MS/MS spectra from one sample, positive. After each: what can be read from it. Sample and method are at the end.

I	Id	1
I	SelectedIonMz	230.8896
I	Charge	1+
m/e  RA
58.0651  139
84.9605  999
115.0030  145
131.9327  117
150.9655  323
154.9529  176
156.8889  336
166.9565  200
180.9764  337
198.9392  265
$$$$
Losses from the precursor: C2H2O3 to 156.8889. Formula: undetermined. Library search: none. Retention 7.7 min.

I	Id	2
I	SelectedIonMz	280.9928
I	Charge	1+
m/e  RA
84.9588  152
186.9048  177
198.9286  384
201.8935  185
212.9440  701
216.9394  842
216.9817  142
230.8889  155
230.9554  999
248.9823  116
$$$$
Reads as inorganic or metal-containing ion. Retention 7.7 min.

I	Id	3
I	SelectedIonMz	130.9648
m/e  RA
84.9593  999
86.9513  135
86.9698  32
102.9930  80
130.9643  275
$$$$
Reads as inorganic or metal-containing ion. This scan alone may not settle the call. Retention 7.8 min.

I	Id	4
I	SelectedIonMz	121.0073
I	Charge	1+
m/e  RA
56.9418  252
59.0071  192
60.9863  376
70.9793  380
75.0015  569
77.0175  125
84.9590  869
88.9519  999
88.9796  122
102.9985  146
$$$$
Reads as inorganic or metal-containing ion. This scan alone may not settle the call. Retention 7.8 min.

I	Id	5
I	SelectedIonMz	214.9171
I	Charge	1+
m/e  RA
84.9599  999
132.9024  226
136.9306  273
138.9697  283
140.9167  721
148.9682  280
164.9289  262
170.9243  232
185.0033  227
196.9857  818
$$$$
Reads as inorganic or metal-containing ion. This scan alone may not settle the call. Retention 7.9 min.

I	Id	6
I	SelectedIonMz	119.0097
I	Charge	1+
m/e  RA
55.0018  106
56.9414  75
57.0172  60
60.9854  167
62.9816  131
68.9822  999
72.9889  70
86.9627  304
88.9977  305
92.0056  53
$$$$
Reads as inorganic or metal-containing ion. Retention 7.9 min.

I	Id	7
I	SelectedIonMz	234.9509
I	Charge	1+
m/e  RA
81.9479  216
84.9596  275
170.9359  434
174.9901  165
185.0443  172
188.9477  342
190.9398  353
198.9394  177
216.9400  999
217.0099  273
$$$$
Losses from the precursor: H2O to 216.9400, CH2O2 + H2O to 170.9359. Formula: undetermined. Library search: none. Retention 8.0 min.

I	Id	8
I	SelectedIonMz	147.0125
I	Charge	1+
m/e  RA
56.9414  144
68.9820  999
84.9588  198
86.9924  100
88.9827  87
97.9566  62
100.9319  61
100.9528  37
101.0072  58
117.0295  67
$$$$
Reads as inorganic or metal-containing ion. Retention 8.0 min.

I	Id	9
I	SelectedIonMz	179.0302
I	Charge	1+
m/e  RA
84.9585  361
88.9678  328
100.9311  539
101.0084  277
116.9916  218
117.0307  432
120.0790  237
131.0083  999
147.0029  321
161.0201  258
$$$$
Losses from the precursor: H2O to 161.0201, CH4O to 147.0029. Formula: undetermined. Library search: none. Retention 8.2 min.

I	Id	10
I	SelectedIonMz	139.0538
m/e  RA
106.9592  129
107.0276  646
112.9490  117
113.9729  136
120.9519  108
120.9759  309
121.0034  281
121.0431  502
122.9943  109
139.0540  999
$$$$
Losses from the precursor: H2O to 121.0431, CH4O to 107.0276. Formula: undetermined. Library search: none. Retention 8.2 min.

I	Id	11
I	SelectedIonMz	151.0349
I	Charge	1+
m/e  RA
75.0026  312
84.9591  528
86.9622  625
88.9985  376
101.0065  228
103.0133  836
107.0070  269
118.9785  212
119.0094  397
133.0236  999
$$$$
Losses from the precursor: H2O to 133.0236, CH4O to 119.0094. Formula: undetermined. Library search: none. Retention 8.3 min.

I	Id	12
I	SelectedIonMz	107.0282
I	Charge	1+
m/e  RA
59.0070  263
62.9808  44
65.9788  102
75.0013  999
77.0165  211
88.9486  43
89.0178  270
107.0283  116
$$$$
Losses from the precursor: H2O to 89.0178, CH2O to 77.0165, CH4O to 75.0013. Formula: undetermined. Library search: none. Retention 8.4 min.

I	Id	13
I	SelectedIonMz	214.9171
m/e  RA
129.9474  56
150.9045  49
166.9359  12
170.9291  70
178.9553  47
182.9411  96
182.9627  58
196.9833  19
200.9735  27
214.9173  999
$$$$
Reads as inorganic or metal-containing ion. This scan alone may not settle the call. Retention 8.4 min.

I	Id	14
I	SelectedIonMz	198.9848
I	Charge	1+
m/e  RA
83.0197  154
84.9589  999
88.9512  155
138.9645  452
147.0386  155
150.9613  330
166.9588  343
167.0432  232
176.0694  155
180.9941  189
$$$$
Losses from the precursor: CH4O to 166.9588, C2H4O2 to 138.9645. Formula: undetermined. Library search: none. Retention 8.6 min.

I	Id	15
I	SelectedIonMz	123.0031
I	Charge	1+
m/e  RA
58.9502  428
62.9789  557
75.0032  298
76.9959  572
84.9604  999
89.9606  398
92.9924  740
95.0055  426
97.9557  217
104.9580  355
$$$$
Reads as inorganic or metal-containing ion. This scan alone may not settle the call. Retention 8.6 min.

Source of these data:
MS platform: 6545 Q-TOF LC/MS
Study design: Bronchoalveolar lavage fluid from mice with or without induced acute respiratory distress syndrome (ARDS) was profiled by untargeted metabolomics. ARDS mice were treated with engineered extracellular vesicles carrying IL10 or IL4, compared with LPS-only and sham groups and healthy controls.
Run type: blank
Title: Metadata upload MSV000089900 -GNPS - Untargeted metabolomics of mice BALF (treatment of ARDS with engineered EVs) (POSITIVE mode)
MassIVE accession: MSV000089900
